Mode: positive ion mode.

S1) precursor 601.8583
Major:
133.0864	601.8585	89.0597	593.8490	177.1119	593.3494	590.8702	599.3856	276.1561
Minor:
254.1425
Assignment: Low-mass fragments fit 133.0864 C6H13O3+, 89.0597 C4H9O2+. Possible markers: 133.0864 (polyethylene glycol unit), 89.0597 (polyethylene glycol unit). Eluted at 3.7 min.

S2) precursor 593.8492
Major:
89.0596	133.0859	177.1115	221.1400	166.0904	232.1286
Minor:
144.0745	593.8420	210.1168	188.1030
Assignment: Low-mass fragments fit 133.0859 C6H13O3+, 89.0596 C4H9O2+. Possible markers: 133.0859 (polyethylene glycol unit), 89.0596 (polyethylene glycol unit). Eluted at 3.7 min.

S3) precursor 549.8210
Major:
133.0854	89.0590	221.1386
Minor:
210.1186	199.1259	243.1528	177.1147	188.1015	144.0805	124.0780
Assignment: Low-mass fragments fit 144.0805 C10H10N+, 89.0590 C4H9O2+. Possible markers: 89.0590 (polyethylene glycol unit). Eluted at 3.7 min.

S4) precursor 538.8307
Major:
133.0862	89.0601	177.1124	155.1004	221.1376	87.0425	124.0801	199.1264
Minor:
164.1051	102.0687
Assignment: Low-mass fragments fit 133.0862 C6H13O3+, 89.0601 C4H9O2+. Possible markers: 133.0862 (polyethylene glycol unit), 89.0601 (polyethylene glycol unit). Eluted at 3.6 min.

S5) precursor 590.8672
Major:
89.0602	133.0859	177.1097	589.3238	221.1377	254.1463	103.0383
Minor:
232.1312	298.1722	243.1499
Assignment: Low-mass fragments fit 133.0859 C6H13O3+, 103.0383 C4H7O3+, 89.0602 C4H9O2+. Possible markers: 133.0859 (polyethylene glycol unit), 89.0602 (polyethylene glycol unit). Eluted at 3.7 min.

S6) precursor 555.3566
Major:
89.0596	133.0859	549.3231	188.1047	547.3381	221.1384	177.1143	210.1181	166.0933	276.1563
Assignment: Tentative composition C30H51O9+. A better scan would help confirm this. Eluted at 3.7 min.

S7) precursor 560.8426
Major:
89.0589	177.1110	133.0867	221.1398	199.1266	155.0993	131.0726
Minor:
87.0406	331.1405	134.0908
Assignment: Low-mass fragments fit 133.0867 C6H13O3+, 89.0589 C4H9O2+. Possible markers: 133.0867 (polyethylene glycol unit), 89.0589 (polyethylene glycol unit). Eluted at 3.7 min.

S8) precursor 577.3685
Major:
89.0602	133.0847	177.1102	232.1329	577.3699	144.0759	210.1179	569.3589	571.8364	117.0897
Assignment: Low-mass fragments fit 144.0759 C5H10N3O2+, 89.0602 C4H9O2+. Possible markers: 89.0602 (polyethylene glycol unit). Eluted at 3.7 min.

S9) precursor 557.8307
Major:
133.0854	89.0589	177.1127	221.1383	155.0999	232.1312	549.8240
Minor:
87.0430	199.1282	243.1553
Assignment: Low-mass fragments fit 89.0589 C4H9O2+, 87.0430 C4H7O2+. Possible markers: 89.0589 (polyethylene glycol unit). Eluted at 3.7 min.

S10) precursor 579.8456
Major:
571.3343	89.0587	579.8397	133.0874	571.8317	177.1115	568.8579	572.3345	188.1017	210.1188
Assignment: Low-mass fragments fit 89.0587 C4H9O2+. Possible markers: 89.0587 (polyethylene glycol unit). Eluted at 3.7 min.

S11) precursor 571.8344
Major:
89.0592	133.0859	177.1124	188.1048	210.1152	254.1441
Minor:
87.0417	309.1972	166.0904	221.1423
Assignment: Low-mass fragments fit 133.0859 C6H13O3+, 89.0592 C4H9O2+. Possible markers: 133.0859 (polyethylene glycol unit), 89.0592 (polyethylene glycol unit). Eluted at 3.7 min.

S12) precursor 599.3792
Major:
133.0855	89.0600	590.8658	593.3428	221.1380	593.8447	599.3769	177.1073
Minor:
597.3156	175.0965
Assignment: Tentative composition C32H55O10+. Eluted at 3.7 min.

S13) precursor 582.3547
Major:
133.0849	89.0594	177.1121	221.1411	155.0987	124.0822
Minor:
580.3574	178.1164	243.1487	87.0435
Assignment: Low-mass fragments fit 89.0594 C4H9O2+, 87.0435 C4H7O2+. Possible markers: 89.0594 (polyethylene glycol unit). Eluted at 3.7 min.

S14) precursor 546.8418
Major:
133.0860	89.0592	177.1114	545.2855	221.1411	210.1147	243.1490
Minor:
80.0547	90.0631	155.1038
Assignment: Low-mass fragments fit 133.0860 C6H13O3+, 89.0592 C4H9O2+. Possible markers: 133.0860 (polyethylene glycol unit), 89.0592 (polyethylene glycol unit). Eluted at 3.6 min.

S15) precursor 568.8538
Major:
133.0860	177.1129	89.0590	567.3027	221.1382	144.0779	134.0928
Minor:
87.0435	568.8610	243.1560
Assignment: Low-mass fragments fit 133.0860 C6H13O3+, 89.0590 C4H9O2+, 87.0435 C4H7O2+. Possible markers: 133.0860 (polyethylene glycol unit), 89.0590 (polyethylene glycol unit). Eluted at 3.7 min.

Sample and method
Organism: Homo sapiens
Instrument: maXis impact HD
This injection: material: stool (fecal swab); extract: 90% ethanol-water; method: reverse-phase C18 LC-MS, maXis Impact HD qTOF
Study: American Gut Phase 1 - Metabolomics
Accession: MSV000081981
